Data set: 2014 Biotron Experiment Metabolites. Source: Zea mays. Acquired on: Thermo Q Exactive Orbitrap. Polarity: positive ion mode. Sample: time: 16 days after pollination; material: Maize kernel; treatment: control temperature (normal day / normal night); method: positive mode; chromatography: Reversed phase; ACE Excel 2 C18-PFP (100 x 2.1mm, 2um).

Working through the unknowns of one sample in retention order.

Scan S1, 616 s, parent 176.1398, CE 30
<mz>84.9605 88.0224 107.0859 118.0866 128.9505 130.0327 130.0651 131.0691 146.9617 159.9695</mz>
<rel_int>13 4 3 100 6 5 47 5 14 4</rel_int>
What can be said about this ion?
Low-mass fragments fit 118.0866 C5H12NO2+.

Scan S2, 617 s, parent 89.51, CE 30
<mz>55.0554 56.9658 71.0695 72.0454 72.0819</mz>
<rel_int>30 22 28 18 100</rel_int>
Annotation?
No confident match or formula.

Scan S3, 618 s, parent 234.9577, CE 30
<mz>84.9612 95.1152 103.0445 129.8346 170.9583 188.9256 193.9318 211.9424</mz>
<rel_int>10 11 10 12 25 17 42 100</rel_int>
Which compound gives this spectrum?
Reads as inorganic or metal-containing ion. Estimated probability 0.80.

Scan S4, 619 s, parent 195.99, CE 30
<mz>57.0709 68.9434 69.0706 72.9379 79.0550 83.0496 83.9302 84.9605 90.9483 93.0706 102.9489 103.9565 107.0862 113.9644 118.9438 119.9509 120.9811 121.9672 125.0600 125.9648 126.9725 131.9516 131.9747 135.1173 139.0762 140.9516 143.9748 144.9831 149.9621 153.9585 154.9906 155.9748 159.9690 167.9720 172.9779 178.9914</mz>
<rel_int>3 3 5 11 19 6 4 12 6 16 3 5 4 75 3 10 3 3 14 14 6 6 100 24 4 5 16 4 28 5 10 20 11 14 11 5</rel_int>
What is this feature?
Reads as inorganic or metal-containing ion. Estimated probability 0.80.

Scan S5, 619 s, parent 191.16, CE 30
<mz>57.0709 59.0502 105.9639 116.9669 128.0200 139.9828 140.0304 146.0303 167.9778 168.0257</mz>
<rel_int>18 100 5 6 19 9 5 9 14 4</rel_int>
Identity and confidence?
Low-mass fragments fit 57.0709 C4H9+.

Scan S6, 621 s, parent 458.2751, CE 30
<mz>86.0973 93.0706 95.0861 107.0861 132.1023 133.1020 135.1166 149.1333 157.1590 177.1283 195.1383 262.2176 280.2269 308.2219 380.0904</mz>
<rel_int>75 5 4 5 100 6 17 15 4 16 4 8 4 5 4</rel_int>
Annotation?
Low-mass fragments fit 149.1333 C11H17+, 135.1166 C10H15+, 133.1020 C10H13+, 86.0973 C5H12N+. Possible markers: 86.0973 (leucine or isoleucine immonium).

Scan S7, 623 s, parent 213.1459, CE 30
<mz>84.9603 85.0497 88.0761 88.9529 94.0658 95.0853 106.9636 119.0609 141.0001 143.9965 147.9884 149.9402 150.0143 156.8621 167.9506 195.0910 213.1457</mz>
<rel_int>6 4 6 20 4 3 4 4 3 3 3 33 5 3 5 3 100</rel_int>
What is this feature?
Not annotated.

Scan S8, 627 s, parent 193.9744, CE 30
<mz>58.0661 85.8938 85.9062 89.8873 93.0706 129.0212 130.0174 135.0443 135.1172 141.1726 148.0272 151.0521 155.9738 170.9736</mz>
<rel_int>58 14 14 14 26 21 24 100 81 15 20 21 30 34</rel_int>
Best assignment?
Not annotated.

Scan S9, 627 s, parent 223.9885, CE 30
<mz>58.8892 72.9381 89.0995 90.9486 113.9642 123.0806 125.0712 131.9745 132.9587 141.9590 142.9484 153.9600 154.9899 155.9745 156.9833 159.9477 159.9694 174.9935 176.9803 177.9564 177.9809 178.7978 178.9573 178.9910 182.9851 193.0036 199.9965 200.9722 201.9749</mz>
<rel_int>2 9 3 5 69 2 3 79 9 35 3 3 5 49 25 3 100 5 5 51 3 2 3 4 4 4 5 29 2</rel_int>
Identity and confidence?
Reads as inorganic or metal-containing ion. Estimated probability 0.80.

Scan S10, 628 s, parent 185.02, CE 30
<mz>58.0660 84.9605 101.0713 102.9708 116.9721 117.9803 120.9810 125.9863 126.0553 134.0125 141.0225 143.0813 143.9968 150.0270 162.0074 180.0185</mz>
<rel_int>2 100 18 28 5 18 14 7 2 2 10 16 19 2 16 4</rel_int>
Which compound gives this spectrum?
No confident match or formula.

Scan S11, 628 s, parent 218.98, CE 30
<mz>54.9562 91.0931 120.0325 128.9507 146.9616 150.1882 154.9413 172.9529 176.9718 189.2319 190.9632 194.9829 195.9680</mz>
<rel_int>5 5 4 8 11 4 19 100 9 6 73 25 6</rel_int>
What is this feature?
Reads as inorganic or metal-containing ion. Estimated probability 0.80.

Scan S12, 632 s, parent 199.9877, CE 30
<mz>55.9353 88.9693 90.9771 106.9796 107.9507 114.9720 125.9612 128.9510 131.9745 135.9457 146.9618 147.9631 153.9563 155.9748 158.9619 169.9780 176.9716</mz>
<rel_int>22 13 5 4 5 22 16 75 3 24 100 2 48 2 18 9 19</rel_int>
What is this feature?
Reads as inorganic or metal-containing ion. Estimated probability 0.80.

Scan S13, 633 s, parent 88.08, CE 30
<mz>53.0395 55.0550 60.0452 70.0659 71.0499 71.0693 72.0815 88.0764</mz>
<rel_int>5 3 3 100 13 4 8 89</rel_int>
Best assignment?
Unknown. The spectrum may be mixed.

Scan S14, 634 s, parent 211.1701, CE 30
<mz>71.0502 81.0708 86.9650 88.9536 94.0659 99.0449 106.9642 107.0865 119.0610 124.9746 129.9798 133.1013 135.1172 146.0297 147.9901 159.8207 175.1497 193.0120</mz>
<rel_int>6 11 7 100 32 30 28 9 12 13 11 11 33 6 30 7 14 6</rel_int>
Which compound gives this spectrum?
Low-mass fragments fit 135.1172 C10H15+, 107.0865 C8H11+, 99.0449 C5H7O2+, 81.0708 C6H9+, 71.0502 C4H7O+.

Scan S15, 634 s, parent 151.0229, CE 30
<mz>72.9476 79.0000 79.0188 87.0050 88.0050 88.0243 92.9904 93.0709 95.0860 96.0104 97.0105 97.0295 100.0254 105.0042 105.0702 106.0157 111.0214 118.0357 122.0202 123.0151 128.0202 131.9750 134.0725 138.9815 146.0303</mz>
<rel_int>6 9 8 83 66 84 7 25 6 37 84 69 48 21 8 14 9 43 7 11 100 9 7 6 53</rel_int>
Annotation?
Low-mass fragments fit 79.0188 C5H3O+. The spectrum may be mixed.

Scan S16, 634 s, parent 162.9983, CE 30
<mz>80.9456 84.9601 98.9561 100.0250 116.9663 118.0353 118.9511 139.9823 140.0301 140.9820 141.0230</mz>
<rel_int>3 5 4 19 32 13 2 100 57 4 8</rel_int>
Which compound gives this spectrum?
Reads as inorganic or metal-containing ion. Estimated probability 0.80.
